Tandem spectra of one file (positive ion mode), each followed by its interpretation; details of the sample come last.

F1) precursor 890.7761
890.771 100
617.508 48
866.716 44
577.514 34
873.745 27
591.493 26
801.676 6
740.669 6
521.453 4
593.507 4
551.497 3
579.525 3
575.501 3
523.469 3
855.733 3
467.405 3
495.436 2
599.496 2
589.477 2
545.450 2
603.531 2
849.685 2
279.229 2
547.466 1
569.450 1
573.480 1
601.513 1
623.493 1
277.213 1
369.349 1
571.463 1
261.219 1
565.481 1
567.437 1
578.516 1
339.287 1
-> Ion formula C55H104NO7+; adduct and structure open. tR 9.8 min.

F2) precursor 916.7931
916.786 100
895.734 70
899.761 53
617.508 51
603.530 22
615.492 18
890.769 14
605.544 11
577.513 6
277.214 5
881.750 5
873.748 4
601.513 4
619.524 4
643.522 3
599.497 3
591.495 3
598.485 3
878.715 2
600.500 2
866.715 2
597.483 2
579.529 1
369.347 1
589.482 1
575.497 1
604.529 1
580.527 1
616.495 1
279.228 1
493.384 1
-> Ion formula C57H106NO7+; adduct and structure open. Likely class: Glycerolipids. tR 9.8 min.
Peak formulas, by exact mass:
916.786: C57H106NO7+ precursor
899.761: C57H103O7+
873.748: C55H101O7+
619.524: C39H71O5+
617.508: C39H69O5+
605.544: C39H73O4+
603.530: C39H71O4+
591.495: C37H67O5+
277.214: C18H29O2+

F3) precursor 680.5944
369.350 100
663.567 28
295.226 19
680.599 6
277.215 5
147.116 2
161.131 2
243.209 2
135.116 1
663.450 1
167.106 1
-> [M+NH4]+ of C45H74O3; a weak lead is CCCc1oc(CCCCCCCCC(=O)OC2CCC3(C)C(=CCC4C3CCC3(C)C(C(C)CCCC(C)C)CCC43)C2)c(C)c1C or something close to it. Likely class: Steroids and steroid derivatives. tR 9.8 min.
Structure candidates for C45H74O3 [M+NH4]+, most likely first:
CCCCCc1oc(CCCCCCC(=O)OC2CCC3(C)C(=CCC4C3CCC3(C)C(C(C)CCCC(C)C)CCC43)C2)c(C)c1C: 0.14
CCCc1oc(CCCCCCCCC(=O)OC2CCC3(C)C(=CCC4C3CCC3(C)C(C(C)CCCC(C)C)CCC43)C2)c(C)c1C: 0.10
not listed: 0.76
Peak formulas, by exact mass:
680.599: C45H78NO3+ precursor
663.567: C45H75O3+
369.350: C27H45+
295.226: C18H31O3+
277.215: C18H29O2+

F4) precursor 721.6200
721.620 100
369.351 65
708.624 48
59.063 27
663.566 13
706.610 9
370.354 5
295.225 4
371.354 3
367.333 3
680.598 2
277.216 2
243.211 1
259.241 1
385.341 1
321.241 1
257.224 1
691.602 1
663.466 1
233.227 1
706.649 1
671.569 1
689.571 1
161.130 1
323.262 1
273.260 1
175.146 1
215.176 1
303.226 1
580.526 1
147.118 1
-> Ion formula C47H81N2O3+; adduct and structure open. Another ion of the same compound would help confirm this. tR 9.9 min.

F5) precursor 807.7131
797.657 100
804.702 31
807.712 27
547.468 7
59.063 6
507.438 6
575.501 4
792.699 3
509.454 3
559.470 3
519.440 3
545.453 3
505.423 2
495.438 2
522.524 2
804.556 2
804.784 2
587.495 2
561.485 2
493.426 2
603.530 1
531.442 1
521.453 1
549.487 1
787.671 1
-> Ion formula C49H95N2O6+; adduct and structure open. Another ion of the same compound would help confirm this. Much of the strong signal is not assigned to this ion. tR 9.9 min.

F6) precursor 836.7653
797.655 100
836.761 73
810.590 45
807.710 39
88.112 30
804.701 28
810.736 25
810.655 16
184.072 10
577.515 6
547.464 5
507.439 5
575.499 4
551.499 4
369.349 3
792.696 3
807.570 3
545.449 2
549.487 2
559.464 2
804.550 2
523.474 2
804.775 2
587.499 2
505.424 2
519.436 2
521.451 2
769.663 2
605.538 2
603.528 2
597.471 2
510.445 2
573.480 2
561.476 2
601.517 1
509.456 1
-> Ion formula probably C52H102NO6+. Much of the strong signal is not assigned to this ion. tR 9.9 min.

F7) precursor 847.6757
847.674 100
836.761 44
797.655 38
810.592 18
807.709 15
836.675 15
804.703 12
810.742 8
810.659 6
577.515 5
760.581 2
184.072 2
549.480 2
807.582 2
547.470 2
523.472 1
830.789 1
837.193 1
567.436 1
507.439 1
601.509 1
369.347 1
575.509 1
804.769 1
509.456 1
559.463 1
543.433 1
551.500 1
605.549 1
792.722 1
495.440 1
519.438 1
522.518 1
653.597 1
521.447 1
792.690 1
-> Ion formula probably C53H92NaO6+. This scan alone may not settle the call. tR 9.9 min.

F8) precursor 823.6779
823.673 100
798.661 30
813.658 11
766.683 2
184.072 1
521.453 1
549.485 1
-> Ion formula probably C51H92NaO6+. This scan alone may not settle the call. tR 9.9 min.

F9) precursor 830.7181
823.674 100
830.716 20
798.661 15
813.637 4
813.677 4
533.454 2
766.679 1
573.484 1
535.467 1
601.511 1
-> Ion formula probably C52H96NO6+. Much of the strong signal is not assigned to this ion. tR 9.9 min.

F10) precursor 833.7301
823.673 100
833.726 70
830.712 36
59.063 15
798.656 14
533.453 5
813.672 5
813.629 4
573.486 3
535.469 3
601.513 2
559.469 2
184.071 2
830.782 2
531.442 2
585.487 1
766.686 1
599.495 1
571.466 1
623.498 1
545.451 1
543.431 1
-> Ion formula probably C51H97N2O6+. Another ion of the same compound would help confirm this. Much of the strong signal is not assigned to this ion. tR 9.9 min.

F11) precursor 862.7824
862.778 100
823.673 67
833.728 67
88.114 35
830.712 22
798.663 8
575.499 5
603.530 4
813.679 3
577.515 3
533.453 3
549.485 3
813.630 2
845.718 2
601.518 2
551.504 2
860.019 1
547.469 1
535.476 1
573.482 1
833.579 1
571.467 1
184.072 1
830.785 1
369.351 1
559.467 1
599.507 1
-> Ion formula probably C54H104NO6+. This scan alone may not settle the call. Much of the strong signal is not assigned to this ion. tR 9.9 min.

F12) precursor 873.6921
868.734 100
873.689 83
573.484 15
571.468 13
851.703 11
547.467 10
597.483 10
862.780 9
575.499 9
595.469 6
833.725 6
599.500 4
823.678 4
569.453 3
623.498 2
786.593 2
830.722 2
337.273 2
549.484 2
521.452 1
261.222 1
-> Ion formula C55H94NaO6+; adduct and structure open. Much of the strong signal is not assigned to this ion. tR 9.9 min.

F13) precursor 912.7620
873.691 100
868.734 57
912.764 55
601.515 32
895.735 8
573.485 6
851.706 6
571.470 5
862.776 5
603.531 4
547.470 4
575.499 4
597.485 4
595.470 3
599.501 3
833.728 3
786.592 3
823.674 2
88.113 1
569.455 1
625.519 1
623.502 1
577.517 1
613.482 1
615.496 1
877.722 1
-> Ion formula probably C57H102NO7+. tR 9.9 min.

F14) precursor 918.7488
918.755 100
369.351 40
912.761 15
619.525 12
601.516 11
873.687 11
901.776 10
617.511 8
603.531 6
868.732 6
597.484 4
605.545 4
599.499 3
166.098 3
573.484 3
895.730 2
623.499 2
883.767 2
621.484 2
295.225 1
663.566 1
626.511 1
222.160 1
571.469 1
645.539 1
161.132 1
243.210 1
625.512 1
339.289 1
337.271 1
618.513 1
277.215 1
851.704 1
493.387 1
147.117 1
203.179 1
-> Ion formula probably C59H100NO6+. tR 9.9 min.
Peak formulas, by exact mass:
918.755: C59H100NO6+ precursor
868.732: C55H98NO6+
623.499: C41H67O4+
621.484: C41H65O4+
619.525: C39H71O5+
617.511: C39H69O5+
605.545: C39H73O4+
603.531: C39H71O4+
601.516: C39H69O4+
599.499: C39H67O4+
597.484: C39H65O4+
573.484: C37H65O4+
369.351: C27H45+

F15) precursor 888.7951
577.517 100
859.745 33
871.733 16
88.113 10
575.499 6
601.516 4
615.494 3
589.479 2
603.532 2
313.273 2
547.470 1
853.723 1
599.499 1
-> Ion C56H106NO6+, likely [M+NH4]+ of C56H102O6; structure open. tR 10.0 min.
Peak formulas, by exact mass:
601.516: C39H69O4+
577.517: C37H69O4+
575.499: C37H67O4+

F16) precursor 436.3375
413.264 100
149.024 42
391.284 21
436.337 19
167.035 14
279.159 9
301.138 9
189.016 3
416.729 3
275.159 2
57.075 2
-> Ion formula probably C26H46NO4+. Possibly formed in the source. Much of the strong signal is not assigned to this ion. tR 10.1 min.

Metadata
Source: Homo sapiens
Sample metadata: material: plasma
Dataset: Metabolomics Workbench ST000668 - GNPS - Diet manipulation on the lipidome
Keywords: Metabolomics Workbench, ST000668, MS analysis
